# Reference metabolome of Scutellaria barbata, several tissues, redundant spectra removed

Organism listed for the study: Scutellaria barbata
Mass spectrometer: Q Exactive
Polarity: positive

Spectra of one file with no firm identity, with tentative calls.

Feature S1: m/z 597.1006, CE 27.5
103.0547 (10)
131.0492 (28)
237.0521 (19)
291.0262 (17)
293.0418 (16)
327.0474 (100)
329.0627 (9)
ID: Fragments with one fitting formula: 103.0547 C8H7+. Candidate ion formulas, none certain: C26H26ClO14+ (score 0.17, explains 90%). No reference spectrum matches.

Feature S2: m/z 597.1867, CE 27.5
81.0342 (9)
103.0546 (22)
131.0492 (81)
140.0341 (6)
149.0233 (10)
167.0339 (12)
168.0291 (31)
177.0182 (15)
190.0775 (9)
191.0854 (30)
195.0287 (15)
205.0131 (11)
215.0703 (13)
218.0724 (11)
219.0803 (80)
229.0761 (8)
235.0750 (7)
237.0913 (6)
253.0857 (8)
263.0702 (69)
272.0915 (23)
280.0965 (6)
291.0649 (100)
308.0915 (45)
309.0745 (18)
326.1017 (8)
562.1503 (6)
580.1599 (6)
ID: Candidate ion formulas, none certain: C33H29N2O9+ (score 0.60, explains 96%); C25H33N4O11S+ (score 0.14, explains 100%); C21H33N4O16+ (score 0.09, explains 100%). Under C33H29N2O9+: assigned ions: 580.1599 C33H26NO9+, 562.1503 C33H24NO8+, 326.1017 C18H16NO5+, 308.0915 C18H14NO4+, 291.0649 C18H11O4+, 280.0965 C17H14NO3+, 272.0915 C15H14NO4+, 263.0702 C17H11O3+, 253.0857 C16H13O3+, 237.0913 C16H13O2+, 235.0750 C16H11O2+, 229.0761 C16H9N2+, 219.0803 C16H11O+, 215.0703 C13H11O3+, 195.0287 C9H7O5+, 191.0854 C15H11+, 177.0182 C9H5O4+, 168.0291 C7H6NO4+, 167.0339 C8H7O4+, 149.0233 C8H5O3+, 140.0341 C6H6NO3+, 131.0492 C9H7O+, 103.0546 C8H7+, 81.0342 C5H5O+. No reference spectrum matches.

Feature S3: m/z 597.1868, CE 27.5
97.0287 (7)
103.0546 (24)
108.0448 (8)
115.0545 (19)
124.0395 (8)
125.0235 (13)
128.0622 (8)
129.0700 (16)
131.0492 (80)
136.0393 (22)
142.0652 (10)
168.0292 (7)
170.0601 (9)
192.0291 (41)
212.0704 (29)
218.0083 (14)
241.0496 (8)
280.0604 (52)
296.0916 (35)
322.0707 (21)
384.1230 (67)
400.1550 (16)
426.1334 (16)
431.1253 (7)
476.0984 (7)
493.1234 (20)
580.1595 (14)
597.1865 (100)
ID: Precursor loses NH3 to 580.1595. Candidate ion formulas, none certain: C33H29N2O9+ (score 0.78, explains 100%); C25H33N4O11S+ (score 0.11, explains 100%); C19H34N4NaO16+ (score 0.08, explains 100%). If right, neutral C33H28N2O9, [M+H]+. Under C33H29N2O9+: fragments: 580.1595 C33H26NO9+, 493.1234 C25H21N2O9+, 476.0984 C25H18NO9+, 431.1253 C24H19N2O6+, 426.1334 C26H20NO5+, 400.1550 C25H22NO4+, 384.1230 C24H18NO4+, 322.0707 C18H12NO5+, 296.0916 C17H14NO4+, 280.0604 C16H10NO4+, 241.0496 C14H9O4+, 212.0704 C13H10NO2+, 192.0291 C9H6NO4+, 170.0601 C11H8NO+, 168.0292 C7H6NO4+, 142.0652 C10H8N+, 136.0393 C7H6NO2+, 131.0492 C9H7O+, 129.0700 C10H9+, 125.0235 C6H5O3+, 124.0395 C6H6NO2+, 115.0545 C9H7+, 108.0448 C6H6NO+, 103.0546 C8H7+, 97.0287 C5H5O2+. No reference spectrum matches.

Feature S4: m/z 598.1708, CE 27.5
103.0547 (48) C8H7+
110.0605 (25) C6H8NO+
121.0288 (32) C7H5O2+
125.0965 (26) C8H13O+
131.0492 (100) C9H7O+
169.0131 (26) C7H5O5+
177.0182 (62) C9H5O4+
180.0294 (29) C8H6NO4+
185.0085 (26) C7H5O6+
195.0294 (34) C9H7O5+
196.1697 (29)
205.0135 (60)
206.0450 (31) C10H8NO4+
221.0085 (36)
223.0236 (33) C10H7O6+
253.0130 (40)
283.0966 (31) C17H15O4+
284.0920 (28) C16H14NO4+
299.0187 (88)
309.0754 (99) C18H13O5+
310.1100 (36)
325.0707 (25) C18H13O6+
403.0807 (69) C23H15O7+
413.0645 (36)
441.0611 (71) C25H13O8+
458.0855 (29)
459.0727 (38) C25H15O9+
545.1232 (76) C33H21O8+ (loss of 2 H2O + NH3)
ID: Tentative composition C33H28NO10+.

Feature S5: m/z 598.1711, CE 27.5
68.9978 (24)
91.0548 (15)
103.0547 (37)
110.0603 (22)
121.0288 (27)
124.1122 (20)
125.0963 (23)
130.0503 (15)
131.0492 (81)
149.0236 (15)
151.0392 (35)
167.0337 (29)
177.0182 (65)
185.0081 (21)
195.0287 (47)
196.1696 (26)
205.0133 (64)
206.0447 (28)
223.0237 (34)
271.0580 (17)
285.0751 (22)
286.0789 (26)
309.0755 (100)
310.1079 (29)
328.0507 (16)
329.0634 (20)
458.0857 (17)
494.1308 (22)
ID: Candidate ion formulas, none certain: C33H28NO10+ (score 0.66, explains 92%). Under C33H28NO10+: main product ions: 310.1079 C18H16NO4+, 309.0755 C18H13O5+, 285.0751 C16H13O5+, 223.0237 C10H7O6+, 206.0447 C10H8NO4+, 195.0287 C9H7O5+, 185.0081 C7H5O6+, 177.0182 C9H5O4+, 167.0337 C8H7O4+, 151.0392 C8H7O3+, 149.0236 C8H5O3+, 131.0492 C9H7O+, 130.0503 C5H8NO3+, 125.0963 C8H13O+, 124.1122 C8H14N+, 121.0288 C7H5O2+, 110.0603 C6H8NO+, 103.0547 C8H7+, 91.0548 C7H7+, 68.9978 C3HO2+. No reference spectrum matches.

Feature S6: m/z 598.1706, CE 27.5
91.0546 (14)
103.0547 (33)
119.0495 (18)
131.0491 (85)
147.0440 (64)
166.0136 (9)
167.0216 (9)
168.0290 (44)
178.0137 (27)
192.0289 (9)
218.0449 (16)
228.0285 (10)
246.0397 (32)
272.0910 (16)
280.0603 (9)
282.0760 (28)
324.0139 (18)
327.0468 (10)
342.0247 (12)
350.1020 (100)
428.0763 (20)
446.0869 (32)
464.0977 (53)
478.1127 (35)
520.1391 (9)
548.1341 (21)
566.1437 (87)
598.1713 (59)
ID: Precursor loses CH4O to 566.1437. Candidate ion formulas, none certain: C33H28NO10+ (score 0.65, explains 97%). Under C33H28NO10+: fragment formulas: 566.1437 C32H24NO9+, 548.1341 C32H22NO8+, 520.1391 C31H22NO7+, 478.1127 C25H20NO9+, 464.0977 C24H18NO9+, 446.0869 C24H16NO8+, 428.0763 C24H14NO7+, 350.1020 C20H16NO5+, 282.0760 C16H12NO4+, 280.0603 C16H10NO4+, 246.0397 C12H8NO5+, 218.0449 C11H8NO4+, 192.0289 C9H6NO4+, 168.0290 C7H6NO4+, 166.0136 C7H4NO4+, 147.0440 C9H7O2+, 131.0491 C9H7O+, 119.0495 C8H7O+, 103.0547 C8H7+, 91.0546 C7H7+. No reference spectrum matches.

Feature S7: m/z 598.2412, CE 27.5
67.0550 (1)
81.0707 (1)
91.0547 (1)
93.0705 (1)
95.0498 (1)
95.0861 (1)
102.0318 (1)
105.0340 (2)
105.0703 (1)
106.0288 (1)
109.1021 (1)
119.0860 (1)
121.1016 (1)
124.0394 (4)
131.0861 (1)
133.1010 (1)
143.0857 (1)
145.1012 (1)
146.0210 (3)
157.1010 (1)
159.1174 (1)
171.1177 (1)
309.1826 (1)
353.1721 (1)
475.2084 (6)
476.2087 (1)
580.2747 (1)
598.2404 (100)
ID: Fragments with one fitting formula: 159.1174 C12H15+, 157.1010 C12H13+, 145.1012 C11H13+, 143.0857 C11H11+, 133.1010 C10H13+, 131.0861 C10H11+, 124.0394 C6H6NO2+, 121.1016 C9H13+, 119.0860 C9H11+, 105.0703 C8H9+, 95.0861 C7H11+, 95.0498 C6H7O+, 93.0705 C7H9+, 91.0547 C7H7+. Candidate ion formulas, none certain: C33H37NNaO8+ (score 0.12, explains 93%). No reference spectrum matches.

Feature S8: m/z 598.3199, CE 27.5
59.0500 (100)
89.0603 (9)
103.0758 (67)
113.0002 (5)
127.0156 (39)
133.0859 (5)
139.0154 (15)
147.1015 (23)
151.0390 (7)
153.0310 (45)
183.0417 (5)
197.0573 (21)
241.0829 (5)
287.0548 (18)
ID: Fragments with one fitting formula: 147.1015 C7H15O3+, 103.0758 C5H11O2+, 89.0603 C4H9O2+. Formula: undetermined. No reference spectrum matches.

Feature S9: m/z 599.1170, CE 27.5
68.9978 (5) C3HO2+
103.0546 (25) C8H7+
104.0577 (6)
105.0702 (11) C8H9+
131.0492 (51) C9H7O+
132.0525 (14)
133.0646 (9) C9H9O+
139.0023 (7)
161.0597 (14) C10H9O2+
188.9798 (11)
192.0783 (4)
193.0865 (8) C11H13O3+
206.9899 (7) C7H4NaO6+
240.9425 (6)
241.0492 (26) C14H9O4+
257.9451 (7)
258.9508 (4)
269.0444 (43) C15H9O5+
270.0518 (45) C15H10O5+•
271.0589 (10) C13H12NaO5+
293.0417 (83) C15H10NaO5+
311.0522 (26) C15H12NaO6+
329.0628 (100) C15H14NaO7+
389.9298 (6)
390.9335 (8)
461.1222 (13)
494.9933 (10)
511.1067 (17)
ID: Tentative composition C30H24NaO12+.

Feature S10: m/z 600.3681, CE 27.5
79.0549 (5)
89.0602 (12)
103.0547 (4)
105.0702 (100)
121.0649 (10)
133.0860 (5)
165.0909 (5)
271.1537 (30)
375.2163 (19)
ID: Candidate ion formulas, none certain: C38H50NO5+ (score 0.72, explains 95%). Under C38H50NO5+: peaks explained: 375.2163 C22H31O5+, 271.1537 C14H23O5+, 165.0909 C10H13O2+, 121.0649 C8H9O+, 105.0702 C8H9+, 103.0547 C8H7+, 79.0549 C6H7+. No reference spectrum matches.

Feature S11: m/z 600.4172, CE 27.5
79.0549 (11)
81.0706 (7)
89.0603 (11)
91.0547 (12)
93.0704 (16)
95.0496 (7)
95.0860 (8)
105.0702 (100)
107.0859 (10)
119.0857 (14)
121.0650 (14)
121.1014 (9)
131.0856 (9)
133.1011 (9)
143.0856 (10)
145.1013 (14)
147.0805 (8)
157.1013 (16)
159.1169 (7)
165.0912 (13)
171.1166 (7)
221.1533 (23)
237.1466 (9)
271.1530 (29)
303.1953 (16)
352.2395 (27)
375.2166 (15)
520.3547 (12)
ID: Fragments with one fitting formula: 171.1166 C13H15+, 159.1169 C12H15+, 157.1013 C12H13+, 145.1013 C11H13+, 143.0856 C11H11+, 133.1011 C10H13+, 131.0856 C10H11+, 121.1014 C9H13+, 121.0650 C8H9O+, 119.0857 C9H11+, 107.0859 C8H11+, 105.0702 C8H9+, 95.0860 C7H11+, 95.0496 C6H7O+, 93.0704 C7H9+, 91.0547 C7H7+, 89.0603 C4H9O2+, 79.0549 C6H7+. Formula: undetermined. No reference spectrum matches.

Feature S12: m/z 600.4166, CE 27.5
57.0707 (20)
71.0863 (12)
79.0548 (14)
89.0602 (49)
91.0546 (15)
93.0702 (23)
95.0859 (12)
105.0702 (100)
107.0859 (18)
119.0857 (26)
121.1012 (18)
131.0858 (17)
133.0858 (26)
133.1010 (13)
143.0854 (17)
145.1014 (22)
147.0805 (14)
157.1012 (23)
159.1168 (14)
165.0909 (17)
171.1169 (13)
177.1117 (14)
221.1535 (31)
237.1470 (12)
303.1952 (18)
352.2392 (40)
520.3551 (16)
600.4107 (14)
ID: Fragments with one fitting formula: 171.1169 C13H15+, 159.1168 C12H15+, 157.1012 C12H13+, 145.1014 C11H13+, 143.0854 C11H11+, 133.1010 C10H13+, 133.0858 C6H13O3+, 131.0858 C10H11+, 121.1012 C9H13+, 119.0857 C9H11+, 107.0859 C8H11+, 105.0702 C8H9+, 95.0859 C7H11+, 93.0702 C7H9+, 91.0546 C7H7+, 89.0602 C4H9O2+, 79.0548 C6H7+. Formula: undetermined. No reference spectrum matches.

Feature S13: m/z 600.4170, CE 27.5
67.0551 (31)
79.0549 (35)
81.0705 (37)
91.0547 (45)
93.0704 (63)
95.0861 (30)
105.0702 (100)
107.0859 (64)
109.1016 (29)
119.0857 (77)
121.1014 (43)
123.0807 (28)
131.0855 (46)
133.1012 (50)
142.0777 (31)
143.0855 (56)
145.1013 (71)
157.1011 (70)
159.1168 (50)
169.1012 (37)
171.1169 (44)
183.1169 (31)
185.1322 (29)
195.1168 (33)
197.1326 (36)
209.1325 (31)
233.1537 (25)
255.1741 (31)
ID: Fragments with one fitting formula: 171.1169 C13H15+, 169.1012 C13H13+, 159.1168 C12H15+, 157.1011 C12H13+, 145.1013 C11H13+, 143.0855 C11H11+, 133.1012 C10H13+, 131.0855 C10H11+, 123.0807 C8H11O+, 121.1014 C9H13+, 119.0857 C9H11+, 109.1016 C8H13+, 107.0859 C8H11+, 105.0702 C8H9+, 95.0861 C7H11+, 93.0704 C7H9+, 91.0547 C7H7+, 81.0705 C6H9+, 79.0549 C6H7+. Candidate ion formulas, none certain: C36H59NO4P+ (score 0.09, explains 96%). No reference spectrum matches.

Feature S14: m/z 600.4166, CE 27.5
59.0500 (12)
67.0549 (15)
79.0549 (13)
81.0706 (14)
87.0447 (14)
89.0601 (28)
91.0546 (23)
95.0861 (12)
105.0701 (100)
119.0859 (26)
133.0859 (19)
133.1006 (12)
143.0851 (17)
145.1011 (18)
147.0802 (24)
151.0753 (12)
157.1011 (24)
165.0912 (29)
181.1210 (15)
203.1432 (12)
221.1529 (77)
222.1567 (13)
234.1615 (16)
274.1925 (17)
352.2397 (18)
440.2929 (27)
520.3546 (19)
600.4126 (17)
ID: Fragments with one fitting formula: 157.1011 C12H13+, 147.0802 C10H11O+, 145.1011 C11H13+, 133.0859 C6H13O3+, 119.0859 C9H11+, 105.0701 C8H9+, 95.0861 C7H11+, 91.0546 C7H7+, 89.0601 C4H9O2+, 87.0447 C4H7O2+, 67.0549 C5H7+. Formula: undetermined. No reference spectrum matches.

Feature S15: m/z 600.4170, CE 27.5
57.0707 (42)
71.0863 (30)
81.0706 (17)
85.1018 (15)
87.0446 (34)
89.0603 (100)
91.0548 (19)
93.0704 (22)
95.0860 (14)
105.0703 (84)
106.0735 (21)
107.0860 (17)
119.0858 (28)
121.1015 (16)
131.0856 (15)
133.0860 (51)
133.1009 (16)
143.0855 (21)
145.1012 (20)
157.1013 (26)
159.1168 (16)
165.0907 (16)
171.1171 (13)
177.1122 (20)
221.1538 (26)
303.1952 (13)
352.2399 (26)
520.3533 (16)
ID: Fragments with one fitting formula: 171.1171 C13H15+, 159.1168 C12H15+, 157.1013 C12H13+, 145.1012 C11H13+, 143.0855 C11H11+, 133.1009 C10H13+, 133.0860 C6H13O3+, 131.0856 C10H11+, 121.1015 C9H13+, 119.0858 C9H11+, 107.0860 C8H11+, 105.0703 C8H9+, 95.0860 C7H11+, 93.0704 C7H9+, 91.0548 C7H7+, 89.0603 C4H9O2+, 87.0446 C4H7O2+, 85.1018 C6H13+. Formula: undetermined. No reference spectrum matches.

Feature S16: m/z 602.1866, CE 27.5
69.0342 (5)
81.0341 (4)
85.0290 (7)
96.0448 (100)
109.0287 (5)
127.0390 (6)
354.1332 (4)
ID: Candidate ion formulas, none certain: C29H32NO13+ (score 0.74, explains 88%). Under C29H32NO13+: main product ions: 354.1332 C20H20NO5+, 127.0390 C6H7O3+, 109.0287 C6H5O2+, 85.0290 C4H5O2+, 81.0341 C5H5O+, 69.0342 C4H5O+. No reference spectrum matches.

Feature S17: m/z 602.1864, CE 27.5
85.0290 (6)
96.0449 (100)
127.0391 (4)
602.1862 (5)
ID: Candidate ion formulas, none certain: C29H32NO13+ (score 0.75, explains 85%). Under C29H32NO13+: fragments: 127.0391 C6H7O3+, 85.0290 C4H5O2+. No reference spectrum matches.

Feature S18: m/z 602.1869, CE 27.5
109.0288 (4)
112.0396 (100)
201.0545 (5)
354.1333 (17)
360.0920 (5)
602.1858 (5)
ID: Candidate ion formulas, none certain: C29H32NO13+ (score 0.87, explains 100%). Under C29H32NO13+: assigned ions: 360.0920 C14H18NO10+, 354.1333 C20H20NO5+, 201.0545 C12H9O3+, 109.0288 C6H5O2+. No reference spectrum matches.

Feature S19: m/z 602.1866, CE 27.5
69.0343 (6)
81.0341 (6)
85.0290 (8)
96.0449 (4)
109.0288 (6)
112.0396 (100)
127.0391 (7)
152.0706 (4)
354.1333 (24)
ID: Candidate ion formulas, none certain: C29H32NO13+ (score 0.83, explains 92%). Under C29H32NO13+: assigned ions: 354.1333 C20H20NO5+, 152.0706 C8H10NO2+, 127.0391 C6H7O3+, 109.0288 C6H5O2+, 85.0290 C4H5O2+, 81.0341 C5H5O+, 69.0343 C4H5O+. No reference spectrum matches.
